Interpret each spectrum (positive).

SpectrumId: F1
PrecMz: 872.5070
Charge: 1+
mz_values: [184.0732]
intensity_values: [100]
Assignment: Ion formula probably C46H76NNaO11P+. This ion alone may not settle the call. Retention time: 196 s. Collision energy 30.

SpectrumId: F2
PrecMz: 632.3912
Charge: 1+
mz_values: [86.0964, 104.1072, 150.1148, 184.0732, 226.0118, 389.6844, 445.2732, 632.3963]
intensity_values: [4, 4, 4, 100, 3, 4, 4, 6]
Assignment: Likely the lipid PS 26:1 (C32H60NO10P, [M+H-H2O]+). Retention time: 195 s. Collision energy 30.
Peaks:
86.0964 = C5H12N+
104.1072 = C5H14NO+
184.0732 = C5H15NO4P+
632.3963 = precursor

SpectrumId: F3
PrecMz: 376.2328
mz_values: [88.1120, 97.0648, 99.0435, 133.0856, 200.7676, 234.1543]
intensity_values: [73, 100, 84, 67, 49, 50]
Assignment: Composition C18H34NO7+; not identified further. This scan alone may not settle the call. Retention time: 196 s. Collision energy 30.
Peaks:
88.1120 = C5H14N+
97.0648 = C6H9O+
99.0435 = C5H7O2+
133.0856 = C6H13O3+

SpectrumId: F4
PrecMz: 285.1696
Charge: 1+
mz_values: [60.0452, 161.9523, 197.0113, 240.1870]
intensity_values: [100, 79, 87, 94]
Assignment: Ion formula probably C15H25O5+. This scan alone may not settle the call. Much of the strong signal is not assigned to this ion. Retention time: 195 s. Collision energy 30.

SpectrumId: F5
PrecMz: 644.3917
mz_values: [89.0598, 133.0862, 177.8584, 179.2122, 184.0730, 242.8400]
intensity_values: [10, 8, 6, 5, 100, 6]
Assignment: Ion formula probably C33H59NO9P+. This ion alone may not settle the call. Retention time: 195 s. Collision energy 30.
Peaks:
184.0730 = C5H15NO4P+

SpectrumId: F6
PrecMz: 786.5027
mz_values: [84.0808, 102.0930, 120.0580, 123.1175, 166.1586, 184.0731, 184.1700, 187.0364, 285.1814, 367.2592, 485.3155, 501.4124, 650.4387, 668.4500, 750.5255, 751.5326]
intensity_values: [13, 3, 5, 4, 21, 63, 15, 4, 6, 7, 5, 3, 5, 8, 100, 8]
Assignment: Neutral losses: HCl to 750.5255. By mass alone: 166.1586 C11H20N+, 84.0808 C5H10N+. Retention time: 195 s. Collision energy 30.

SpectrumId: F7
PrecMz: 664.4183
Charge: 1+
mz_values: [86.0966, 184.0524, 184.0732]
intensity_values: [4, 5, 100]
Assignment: Ion formula probably C33H63NO10P+. This ion alone may not settle the call. Retention time: 196 s. Collision energy 30.
Peaks:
86.0966 = C5H12N+
184.0732 = C5H15NO4P+

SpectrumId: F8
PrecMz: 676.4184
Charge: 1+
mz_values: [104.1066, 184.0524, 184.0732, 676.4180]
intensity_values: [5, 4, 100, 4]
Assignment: Likely the lipid PC 26:3;O2 (C34H62NO10P, [M+H]+). Retention time: 196 s. Collision energy 30.
Peaks:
104.1066 = C5H14NO+
184.0732 = C5H15NO4P+
676.4180 = precursor

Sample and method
Sample origin: Caenorhabditis elegans
Instrument: Thermo Orbitrap ID-X Tribrid
Time: day 1 adult
Method: positive mode lipidomics, C18
Medium: NGM plates with OP50, 51 mM NaCl
Material: whole worms (day 1 adults)
Genotype: wild type
Sample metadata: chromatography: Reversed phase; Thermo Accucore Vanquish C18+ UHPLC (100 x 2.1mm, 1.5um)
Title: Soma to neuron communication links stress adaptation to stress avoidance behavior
